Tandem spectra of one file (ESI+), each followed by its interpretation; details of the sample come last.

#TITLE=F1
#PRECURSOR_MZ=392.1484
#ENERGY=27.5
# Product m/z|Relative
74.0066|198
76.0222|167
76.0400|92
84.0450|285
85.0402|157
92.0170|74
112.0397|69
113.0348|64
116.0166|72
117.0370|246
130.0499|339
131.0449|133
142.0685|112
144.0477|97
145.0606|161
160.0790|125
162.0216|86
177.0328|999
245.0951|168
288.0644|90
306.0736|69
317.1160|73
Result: Candidate ion formulas, none certain: C15H26N3O7S+ (score 0.38, explains 70%). Small ions: 145.0606 C5H9N2O3+, 130.0499 C5H8NO3+, 113.0348 C4H5N2O2+, 112.0397 C5H6NO2+, 85.0402 C3H5N2O+, 84.0450 C4H6NO+.

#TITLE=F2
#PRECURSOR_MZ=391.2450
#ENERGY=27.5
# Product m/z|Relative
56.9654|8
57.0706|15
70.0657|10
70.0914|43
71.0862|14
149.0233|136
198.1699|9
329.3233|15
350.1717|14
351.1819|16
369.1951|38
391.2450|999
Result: Best ion formula, uncertain: C21H36NaO5+. This spectrum alone may not be enough to confirm it. (p = 0.57).
Peaks: 391.2450 precursor; 149.0233 C8H5O3+; 71.0862 C5H11+; 57.0706 C4H9+
Chance of each structure for C21H36O5 [M+Na]+: 1,2r-diacetoxy-4r-hydroxy-n-heptadeca-16-yne, C#CCCCCCCCCCCCC(O)CC(COC(C)=O)OC(C)=O, p=5%; [(2R,4R)-2-acetyloxy-1-hydroxyheptadec-16-yn-4-yl] acetate, C#CCCCCCCCCCCCC(CC(CO)OC(C)=O)OC(C)=O, p=5%; something else, p=90%

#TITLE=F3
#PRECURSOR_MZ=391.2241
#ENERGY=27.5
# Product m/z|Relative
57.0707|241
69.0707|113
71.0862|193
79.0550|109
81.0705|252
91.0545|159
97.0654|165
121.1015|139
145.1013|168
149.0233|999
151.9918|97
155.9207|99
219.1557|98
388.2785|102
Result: Candidate ion formulas, none certain: C19H36O6P+ (score 0.53, explains 52%); C24H32NaO3+ (score 0.08, explains 52%). If right, neutral C19H35O6P, [M+H]+. Assuming C19H36O6P+: peaks explained: 149.0233 C8H5O3+, 145.1013 C11H13+, 121.1015 C9H13+, 97.0654 C6H9O+, 91.0545 C7H7+, 81.0705 C6H9+, 79.0550 C6H7+, 71.0862 C5H11+, 69.0707 C5H9+, 57.0707 C4H9+.

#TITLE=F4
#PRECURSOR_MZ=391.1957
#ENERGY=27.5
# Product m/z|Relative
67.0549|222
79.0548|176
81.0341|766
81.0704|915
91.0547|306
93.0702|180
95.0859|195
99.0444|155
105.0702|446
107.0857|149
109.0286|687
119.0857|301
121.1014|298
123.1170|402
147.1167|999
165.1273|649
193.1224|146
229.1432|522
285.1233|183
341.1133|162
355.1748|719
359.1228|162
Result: Likely formula C18H30O9 ([M+H]+, ion C18H31O9+). (p = 0.90).
Peaks: 229.1432 C12H21O4+; 193.1224 C12H17O2+; 165.1273 C11H17O+; 147.1167 C11H15+; 123.1170 C9H15+; 121.1014 C9H13+; 119.0857 C9H11+; 109.0286 C6H5O2+; 107.0857 C8H11+; 105.0702 C8H9+; 99.0444 C5H7O2+; 95.0859 C7H11+; 93.0702 C7H9+; 91.0547 C7H7+; 81.0704 C6H9+; 81.0341 C5H5O+; 79.0548 C6H7+; 67.0549 C5H7+

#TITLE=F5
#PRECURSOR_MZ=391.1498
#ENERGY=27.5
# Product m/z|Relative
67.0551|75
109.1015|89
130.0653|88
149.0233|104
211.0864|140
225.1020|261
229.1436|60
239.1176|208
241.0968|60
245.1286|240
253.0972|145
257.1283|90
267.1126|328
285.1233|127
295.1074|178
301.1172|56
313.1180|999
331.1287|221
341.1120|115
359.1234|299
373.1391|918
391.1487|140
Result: Likely formula C19H22N2O7 ([M+H]+, ion C19H23N2O7+). (p = 0.83).
Peaks: 391.1487 precursor; 373.1391 C19H21N2O6+ (H2O lost); 331.1287 C17H19N2O5+ (C2H4O2 lost); 313.1180 C17H17N2O4+ (C2H6O3 lost); 295.1074 C17H15N2O3+ (C2H8O4 lost); 285.1233 C16H17N2O3+; 267.1126 C16H15N2O2+; 257.1283 C15H17N2O2+; 253.0972 C15H13N2O2+; 245.1286 C14H17N2O2+; 241.0968 C14H13N2O2+; 239.1176 C15H15N2O+; 225.1020 C14H13N2O+; 211.0864 C13H11N2O+; 149.0233 C8H5O3+; 130.0653 C9H8N+; 109.1015 C8H13+; 67.0551 C5H7+
Chance of each structure for C19H22N2O7 [M+H]+: Cc1c(C=O)[nH]c(Cc2[nH]c(C(=O)O)c(C)c2CCC(=O)O)c1CCC(=O)O, p=16%; something else, p=84%

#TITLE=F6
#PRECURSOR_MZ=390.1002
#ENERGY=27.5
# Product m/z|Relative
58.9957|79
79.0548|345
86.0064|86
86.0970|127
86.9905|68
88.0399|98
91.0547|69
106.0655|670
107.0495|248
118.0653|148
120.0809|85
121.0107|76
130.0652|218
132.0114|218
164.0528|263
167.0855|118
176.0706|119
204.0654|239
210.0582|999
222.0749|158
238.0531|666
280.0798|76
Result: Candidate ion formulas, none certain: C19H20NO6S+ (score 0.88, explains 93%). If right, neutral C19H19NO6S, [M+H]+. Assuming C19H20NO6S+: fragments: 280.0798 C17H14NOS+, 238.0531 C11H12NO3S+, 210.0582 C10H12NO2S+, 204.0654 C11H10NO3+, 176.0706 C10H10NO2+, 167.0855 C13H11+, 164.0528 C9H10NS+, 132.0114 C4H6NO2S+, 130.0652 C9H8N+, 121.0107 C7H5S+, 120.0809 C8H10N+, 118.0653 C8H8N+, 107.0495 C7H7O+, 106.0655 C7H8N+, 91.0547 C7H7+, 88.0399 C3H6NO2+, 86.9905 C3H3OS+, 86.0970 C5H12N+, 86.0064 C3H4NS+, 79.0548 C6H7+, 58.9957 C2H3S+.

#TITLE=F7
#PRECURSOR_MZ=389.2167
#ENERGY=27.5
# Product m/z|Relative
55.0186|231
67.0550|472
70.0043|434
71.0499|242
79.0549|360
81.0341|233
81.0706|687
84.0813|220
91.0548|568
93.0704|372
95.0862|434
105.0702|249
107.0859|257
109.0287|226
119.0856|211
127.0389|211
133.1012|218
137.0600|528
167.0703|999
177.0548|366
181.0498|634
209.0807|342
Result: Small ions: 137.0600 C8H9O2+, 133.1012 C10H13+, 127.0389 C6H7O3+, 119.0856 C9H11+, 109.0287 C6H5O2+, 107.0859 C8H11+, 105.0702 C8H9+, 95.0862 C7H11+, 93.0704 C7H9+, 91.0548 C7H7+, 84.0813 C5H10N+, 81.0341 C5H5O+.

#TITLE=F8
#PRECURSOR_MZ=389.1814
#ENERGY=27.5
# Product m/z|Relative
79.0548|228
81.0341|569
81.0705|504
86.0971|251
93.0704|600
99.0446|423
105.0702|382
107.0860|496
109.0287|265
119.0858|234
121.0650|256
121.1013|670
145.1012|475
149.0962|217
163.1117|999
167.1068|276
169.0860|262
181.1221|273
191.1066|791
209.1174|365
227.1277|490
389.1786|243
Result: Candidate ion formulas, none certain: C19H25N4O5+ (score 0.61, explains 95%). If right, neutral C19H24N4O5, [M+H]+. Assuming C19H25N4O5+: peaks explained: 227.1277 C12H19O4+, 209.1174 C12H17O3+, 191.1066 C12H15O2+, 181.1221 C11H17O2+, 169.0860 C9H13O3+, 167.1068 C10H15O2+, 163.1117 C11H15O+, 149.0962 C10H13O+, 145.1012 C11H13+, 121.1013 C9H13+, 121.0650 C8H9O+, 119.0858 C9H11+, 109.0287 C6H5O2+, 107.0860 C8H11+, 105.0702 C8H9+, 99.0446 C5H7O2+, 93.0704 C7H9+, 86.0971 C5H12N+, 81.0705 C6H9+, 81.0341 C5H5O+, 79.0548 C6H7+.

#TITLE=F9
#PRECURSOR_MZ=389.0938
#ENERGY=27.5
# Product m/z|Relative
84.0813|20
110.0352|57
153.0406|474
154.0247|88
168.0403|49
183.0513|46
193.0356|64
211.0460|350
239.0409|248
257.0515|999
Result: Candidate ion formulas, none certain: C13H17N4O10+ (score 0.76, explains 91%). If right, neutral C13H16N4O10, [M+H]+. Assuming C13H17N4O10+: peaks explained: 168.0403 C6H6N3O3+, 154.0247 C5H4N3O3+, 110.0352 C4H4N3O+. Precursor loses C5H8O4 to 257.0515.

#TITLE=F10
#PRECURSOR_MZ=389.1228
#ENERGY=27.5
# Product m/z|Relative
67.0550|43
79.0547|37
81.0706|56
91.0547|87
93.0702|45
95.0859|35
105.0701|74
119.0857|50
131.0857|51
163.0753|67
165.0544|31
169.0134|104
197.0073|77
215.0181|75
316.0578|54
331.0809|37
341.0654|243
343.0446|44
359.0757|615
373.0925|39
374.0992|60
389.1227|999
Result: Ion formula C20H21O8+; adduct and structure open.

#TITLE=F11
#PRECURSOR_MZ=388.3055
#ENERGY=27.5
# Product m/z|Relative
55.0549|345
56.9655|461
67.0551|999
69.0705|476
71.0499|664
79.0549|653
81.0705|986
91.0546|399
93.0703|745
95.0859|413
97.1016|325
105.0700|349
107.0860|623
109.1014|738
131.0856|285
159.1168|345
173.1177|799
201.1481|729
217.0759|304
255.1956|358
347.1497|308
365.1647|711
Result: Best ion formula, uncertain: C21H42NO5+. Class: Fatty Acyls. (p = 0.81).
Peaks: 255.1956 C15H27O3+; 201.1481 C11H21O3+; 173.1177 C9H17O3+; 159.1168 C12H15+; 131.0856 C10H11+; 109.1014 C8H13+; 107.0860 C8H11+; 105.0700 C8H9+; 97.1016 C7H13+; 95.0859 C7H11+; 93.0703 C7H9+; 91.0546 C7H7+; 81.0705 C6H9+; 79.0549 C6H7+; 71.0499 C4H7O+; 69.0705 C5H9+; 67.0551 C5H7+; 55.0549 C4H7+

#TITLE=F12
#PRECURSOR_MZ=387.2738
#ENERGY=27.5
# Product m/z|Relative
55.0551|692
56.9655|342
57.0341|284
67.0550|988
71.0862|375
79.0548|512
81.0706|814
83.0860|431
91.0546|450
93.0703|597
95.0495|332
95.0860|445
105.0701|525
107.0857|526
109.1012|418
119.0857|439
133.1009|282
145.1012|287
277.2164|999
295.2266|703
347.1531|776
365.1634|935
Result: Small ions: 145.1012 C11H13+, 119.0857 C9H11+, 109.1012 C8H13+, 107.0857 C8H11+, 105.0701 C8H9+, 95.0860 C7H11+, 95.0495 C6H7O+, 93.0703 C7H9+, 91.0546 C7H7+, 83.0860 C6H11+, 79.0548 C6H7+.

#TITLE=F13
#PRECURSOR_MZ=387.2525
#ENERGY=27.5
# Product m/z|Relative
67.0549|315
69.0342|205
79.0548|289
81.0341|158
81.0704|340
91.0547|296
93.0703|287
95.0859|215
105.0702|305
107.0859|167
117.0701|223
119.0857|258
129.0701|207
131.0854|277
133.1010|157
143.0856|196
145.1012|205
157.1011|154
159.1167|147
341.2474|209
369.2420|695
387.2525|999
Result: Ion formula C24H35O4+; adduct and structure open. (p = 1.00).
Peaks: 387.2525 precursor; 341.2474 C23H33O2+ (CH2O2 lost); 159.1167 C12H15+; 157.1011 C12H13+; 145.1012 C11H13+; 143.0856 C11H11+; 133.1010 C10H13+; 131.0854 C10H11+; 129.0701 C10H9+; 119.0857 C9H11+; 117.0701 C9H9+; 107.0859 C8H11+; 105.0702 C8H9+; 95.0859 C7H11+; 93.0703 C7H9+; 91.0547 C7H7+; 81.0704 C6H9+; 81.0341 C5H5O+; 79.0548 C6H7+; 69.0342 C4H5O+; 67.0549 C5H7+

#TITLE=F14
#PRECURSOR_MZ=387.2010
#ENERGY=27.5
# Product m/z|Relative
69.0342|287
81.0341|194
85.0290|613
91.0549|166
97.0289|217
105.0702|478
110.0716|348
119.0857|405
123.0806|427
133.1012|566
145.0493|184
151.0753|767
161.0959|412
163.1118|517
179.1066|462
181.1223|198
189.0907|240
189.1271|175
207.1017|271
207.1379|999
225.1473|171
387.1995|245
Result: Precursor loses C6H12O6 to 207.1379. Small ions: 163.1118 C11H15O+, 133.1012 C10H13+, 123.0806 C8H11O+, 119.0857 C9H11+, 110.0716 C5H8N3+, 105.0702 C8H9+, 97.0289 C5H5O2+, 85.0290 C4H5O2+, 81.0341 C5H5O+.

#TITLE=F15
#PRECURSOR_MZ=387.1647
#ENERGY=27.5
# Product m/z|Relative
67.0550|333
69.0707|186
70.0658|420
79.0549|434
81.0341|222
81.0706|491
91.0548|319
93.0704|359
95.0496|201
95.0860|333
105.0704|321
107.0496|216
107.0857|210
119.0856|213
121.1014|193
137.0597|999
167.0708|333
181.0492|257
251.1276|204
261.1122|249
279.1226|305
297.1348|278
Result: Small ions: 167.0708 C9H11O3+, 121.1014 C9H13+, 119.0856 C9H11+, 107.0857 C8H11+, 107.0496 C7H7O+, 105.0704 C8H9+, 95.0860 C7H11+, 95.0496 C6H7O+, 93.0704 C7H9+, 91.0548 C7H7+, 81.0341 C5H5O+.

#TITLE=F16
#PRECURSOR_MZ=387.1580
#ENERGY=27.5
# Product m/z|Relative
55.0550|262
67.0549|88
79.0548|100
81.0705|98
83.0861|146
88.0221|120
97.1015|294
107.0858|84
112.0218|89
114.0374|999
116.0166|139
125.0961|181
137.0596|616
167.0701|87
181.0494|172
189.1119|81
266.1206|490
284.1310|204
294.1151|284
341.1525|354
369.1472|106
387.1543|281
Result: Likely formula C17H26N2O6S ([M+H]+, ion C17H27N2O6S+). (p = 0.79).
Peaks: 266.1206 C14H20NO2S+; 189.1119 C9H17O4+; 181.0494 C9H9O4+; 167.0701 C9H11O3+; 137.0596 C8H9O2+; 125.0961 C8H13O+; 116.0166 C4H6NOS+; 114.0374 C5H8NS+; 112.0218 C5H6NS+; 107.0858 C8H11+; 97.1015 C7H13+; 88.0221 C3H6NS+; 83.0861 C6H11+; 81.0705 C6H9+; 79.0548 C6H7+; 67.0549 C5H7+; 55.0550 C4H7+

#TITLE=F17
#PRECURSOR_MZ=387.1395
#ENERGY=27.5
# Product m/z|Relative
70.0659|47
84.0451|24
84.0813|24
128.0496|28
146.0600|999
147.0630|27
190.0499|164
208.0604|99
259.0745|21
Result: Likely formula C16H19NO9 ([M+NH4]+, ion C16H23N2O9+). (p = 0.76).
Peaks: 208.0604 C10H10NO4+; 190.0499 C10H8NO3+; 146.0600 C9H8NO+; 70.0659 C4H8N+
Chance of each structure for C16H19NO9 [M+NH4]+: O=C(O)CC1(OC2OC(CO)C(O)C(O)C2O)C(=O)Nc2ccccc21, p=29%; O=C(O)CC1(O)C(=O)N(C2OC(CO)C(O)C(O)C2O)c2ccccc21, p=18%; O=C(O)C1=CC(O)c2cccc(OC3OC(CO)C(O)C(O)C3O)c2N1, p=8%; something else, p=45%

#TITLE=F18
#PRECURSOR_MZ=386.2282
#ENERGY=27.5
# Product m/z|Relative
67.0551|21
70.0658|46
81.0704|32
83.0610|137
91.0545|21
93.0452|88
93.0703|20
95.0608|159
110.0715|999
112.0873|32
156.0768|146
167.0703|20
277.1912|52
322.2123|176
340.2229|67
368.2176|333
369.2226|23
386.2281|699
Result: Likely formula C18H31N3O6 ([M+H]+, ion C18H32N3O6+). (p = 0.85).
Peaks: 386.2281 precursor; 340.2229 C17H30N3O4+ (CH2O2 lost); 322.2123 C17H28N3O3+ (CH2O2 + H2O lost); 277.1912 C16H25N2O2+; 156.0768 C6H10N3O2+; 110.0715 C5H8N3+; 95.0608 C5H7N2+; 93.0452 C5H5N2+; 83.0610 C4H7N2+; 70.0658 C4H8N+

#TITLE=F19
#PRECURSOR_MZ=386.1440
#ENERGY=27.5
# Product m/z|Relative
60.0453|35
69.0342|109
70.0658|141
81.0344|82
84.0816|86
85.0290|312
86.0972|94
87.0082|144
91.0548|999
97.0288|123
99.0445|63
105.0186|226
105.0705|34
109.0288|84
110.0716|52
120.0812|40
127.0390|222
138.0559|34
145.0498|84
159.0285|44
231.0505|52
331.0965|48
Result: Likely formula C17H23NO9 ([M+H]+, ion C17H24NO9+). (p = 0.83).
Peaks: 231.0505 C9H11O7+; 159.0285 C6H7O5+; 145.0498 C6H9O4+; 127.0390 C6H7O3+; 120.0812 C8H10N+; 109.0288 C6H5O2+; 105.0186 C3H5O4+; 99.0445 C5H7O2+; 97.0288 C5H5O2+; 91.0548 C7H7+; 87.0082 C3H3O3+; 86.0972 C5H12N+; 85.0290 C4H5O2+; 84.0816 C5H10N+; 81.0344 C5H5O+; 70.0658 C4H8N+; 69.0342 C4H5O+

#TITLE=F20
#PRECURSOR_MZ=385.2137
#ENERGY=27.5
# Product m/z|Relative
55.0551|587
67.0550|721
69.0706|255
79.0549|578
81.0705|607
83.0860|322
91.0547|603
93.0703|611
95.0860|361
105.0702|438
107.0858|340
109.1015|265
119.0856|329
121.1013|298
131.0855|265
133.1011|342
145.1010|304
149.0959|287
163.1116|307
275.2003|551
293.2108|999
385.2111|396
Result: Best ion formula, uncertain: C22H34KO3+. (p = 0.83).
Peaks: 385.2111 precursor; 293.2108 C18H29O3+ (C4H5K lost); 275.2003 C18H27O2+; 163.1116 C11H15O+; 149.0959 C10H13O+; 145.1010 C11H13+; 133.1011 C10H13+; 131.0855 C10H11+; 121.1013 C9H13+; 119.0856 C9H11+; 109.1015 C8H13+; 107.0858 C8H11+; 105.0702 C8H9+; 95.0860 C7H11+; 93.0703 C7H9+; 91.0547 C7H7+; 83.0860 C6H11+; 81.0705 C6H9+; 79.0549 C6H7+; 69.0706 C5H9+; 67.0550 C5H7+; 55.0551 C4H7+

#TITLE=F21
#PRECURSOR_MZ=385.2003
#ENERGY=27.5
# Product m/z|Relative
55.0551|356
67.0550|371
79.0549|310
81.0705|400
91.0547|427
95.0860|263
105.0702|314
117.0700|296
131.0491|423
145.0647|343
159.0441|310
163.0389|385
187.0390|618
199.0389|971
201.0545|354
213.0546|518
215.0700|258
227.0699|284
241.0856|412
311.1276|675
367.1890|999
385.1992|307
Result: Best ion formula, uncertain: C23H29O5+. (p = 0.86).
Peaks: 385.1992 precursor; 311.1276 C19H19O4+ (C4H10O lost); 241.0856 C15H13O3+; 227.0699 C14H11O3+; 215.0700 C13H11O3+; 213.0546 C13H9O3+; 201.0545 C12H9O3+; 199.0389 C12H7O3+; 187.0390 C11H7O3+; 163.0389 C9H7O3+; 159.0441 C10H7O2+; 145.0647 C10H9O+; 131.0491 C9H7O+; 117.0700 C9H9+; 105.0702 C8H9+; 95.0860 C7H11+; 91.0547 C7H7+; 81.0705 C6H9+; 79.0549 C6H7+; 67.0550 C5H7+; 55.0551 C4H7+

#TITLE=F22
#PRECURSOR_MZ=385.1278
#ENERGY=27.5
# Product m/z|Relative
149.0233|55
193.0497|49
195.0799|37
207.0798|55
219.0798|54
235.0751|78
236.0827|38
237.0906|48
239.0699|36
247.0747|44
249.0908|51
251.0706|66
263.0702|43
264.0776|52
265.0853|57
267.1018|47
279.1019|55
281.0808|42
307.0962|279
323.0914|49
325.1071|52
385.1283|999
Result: Likely formula C21H20O7 ([M+H]+, ion C21H21O7+). (p = 0.86).
Peaks: 385.1283 precursor; 325.1071 C19H17O5+ (C2H4O2 lost); 323.0914 C19H15O5+ (C2H6O2 lost); 307.0962 C19H15O4+ (C2H6O3 lost); 281.0808 C17H13O4+; 279.1019 C18H15O3+; 267.1018 C17H15O3+; 263.0702 C17H11O3+; 251.0706 C16H11O3+; 249.0908 C17H13O2+; 239.0699 C15H11O3+; 237.0906 C16H13O2+; 236.0827 C16H12O2+•; 235.0751 C16H11O2+; 195.0799 C14H11O+; 193.0497 C10H9O4+; 149.0233 C8H5O3+
Chance of each structure for C21H20O7 [M+H]+: COc1cc(-c2c3c(cc4c2OCO4)CC2COC(=O)C2C3)cc(OC)c1O, p=11%; COc1cc2c(c(OC)c1O)-c1cc3c(cc1CC1COC(=O)C1C2)OCO3, p=11%; something else, p=78%

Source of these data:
Source given for the study: Passiflora edulis
Acquired on: Q Exactive
Title: Reference metabolome of Passiflora edulis, several tissues, redundant spectra removed
